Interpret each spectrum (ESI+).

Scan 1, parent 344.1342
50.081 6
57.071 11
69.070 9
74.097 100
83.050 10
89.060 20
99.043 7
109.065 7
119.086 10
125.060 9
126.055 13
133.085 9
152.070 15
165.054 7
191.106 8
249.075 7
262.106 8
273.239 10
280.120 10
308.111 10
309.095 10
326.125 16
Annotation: Best ion formula, uncertain: C15H22NO8+. Estimated probability 0.79. Retention time: 126 s.
Peak formulas, by exact mass: 326.125: C15H20NO7+ loss of H2O; 280.120: C14H18NO5+ loss of CH2O2 + H2O; 191.106: C12H15O2+; 165.054: C9H9O3+; 152.070: C8H10NO2+; 133.085: C6H13O3+; 126.055: C6H8NO2+; 125.060: C7H9O2+; 119.086: C9H11+; 109.065: C7H9O+; 89.060: C4H9O2+; 83.050: C5H7O+; 74.097: C4H12N+; 69.070: C5H9+; 57.071: C4H9+

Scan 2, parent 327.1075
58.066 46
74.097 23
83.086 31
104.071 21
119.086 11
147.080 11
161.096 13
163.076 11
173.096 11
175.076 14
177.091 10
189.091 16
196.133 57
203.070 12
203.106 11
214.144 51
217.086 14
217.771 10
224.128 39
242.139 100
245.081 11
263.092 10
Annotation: Best ion formula, uncertain: C15H19O8+. Much of the strong signal is not assigned to this ion. Retention time: 188 s.

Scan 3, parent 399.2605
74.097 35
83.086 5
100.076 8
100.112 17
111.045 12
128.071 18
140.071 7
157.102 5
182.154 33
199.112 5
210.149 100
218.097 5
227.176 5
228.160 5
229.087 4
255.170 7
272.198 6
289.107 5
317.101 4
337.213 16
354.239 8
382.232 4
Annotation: Ion C19H35N4O5+, likely [M+H]+ of C19H34N4O5; structure open. Estimated probability 0.84. Retention time: 202 s.
Peak formulas, by exact mass: 354.239: C18H32N3O4+ loss of CH3NO; 337.213: C18H29N2O4+ loss of CH6N2O; 272.198: C13H26N3O3+; 228.160: C12H22NO3+; 227.176: C12H23N2O2+; 218.097: C16H12N+; 210.149: C12H20NO2+; 199.112: C14H15O+; 182.154: C11H20NO+; 157.102: C12H13+; 140.071: C7H10NO2+; 128.071: C6H10NO2+; 111.045: C6H7O2+; 100.112: C6H14N+; 100.076: C5H10NO+; 83.086: C6H11+; 74.097: C4H12N+

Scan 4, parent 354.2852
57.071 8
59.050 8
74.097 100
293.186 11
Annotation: Best ion formula, uncertain: C17H40NO6+. Estimated probability 0.53. Retention time: 205 s.
Peak formulas, by exact mass: 59.050: C3H7O+; 57.071: C4H9+

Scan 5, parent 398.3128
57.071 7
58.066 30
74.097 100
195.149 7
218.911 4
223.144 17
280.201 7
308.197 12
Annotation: Low-mass fragments fit 74.097 C4H12N+. No confident formula. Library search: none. Retention time: 211 s.

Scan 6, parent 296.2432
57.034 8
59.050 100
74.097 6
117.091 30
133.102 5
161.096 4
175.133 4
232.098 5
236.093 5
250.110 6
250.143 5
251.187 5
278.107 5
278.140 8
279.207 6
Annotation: Best ion formula, uncertain: C14H34NO5+. The call may need more than this one scan. Estimated probability 0.74. Retention time: 224 s.
Structure candidates for C14H30O5 [M+NH4]+, most likely first: 1-[2-[2-[2-(2-ethoxyethoxy)ethoxy]ethoxy]ethoxy]butane, CCCCOCCOCCOCCOCCOCC: 31%; other: 69%
Peak formulas, by exact mass: 251.187: C12H27O5+ loss of C2H7N; 133.102: C10H13+; 117.091: C6H13O2+; 59.050: C3H7O+; 57.034: C3H5O+

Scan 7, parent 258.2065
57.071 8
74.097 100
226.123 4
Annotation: Ion C14H28NO3+, likely [M+H]+ of C14H27NO3; structure open. Estimated probability 0.82. Retention time: 226 s.
Structure candidates for C14H27NO3 [M+H]+, most likely first: 10-(butylamino)-10-oxodecanoic acid, CCCCNC(=O)CCCCCCCCC(=O)O: 10%; other: 90%
Peak formulas, by exact mass: 74.097: C4H12N+; 57.071: C4H9+

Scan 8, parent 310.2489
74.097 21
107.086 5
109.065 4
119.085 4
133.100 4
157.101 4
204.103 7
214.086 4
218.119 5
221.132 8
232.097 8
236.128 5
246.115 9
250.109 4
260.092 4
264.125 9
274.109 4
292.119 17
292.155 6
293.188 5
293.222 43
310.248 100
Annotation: Best ion formula, uncertain: C17H32N3O2+. Retention time: 236 s.

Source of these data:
Source given for the study: environmental samples
Instrument: Q Exactive HF
Preparation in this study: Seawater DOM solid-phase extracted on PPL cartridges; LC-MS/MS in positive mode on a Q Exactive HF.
Method: LC-MS/MS positive mode, Q Exactive HF
Setting: ocean cast 12
Extract: PPL solid-phase extraction
Material: seawater dissolved organic matter
Project: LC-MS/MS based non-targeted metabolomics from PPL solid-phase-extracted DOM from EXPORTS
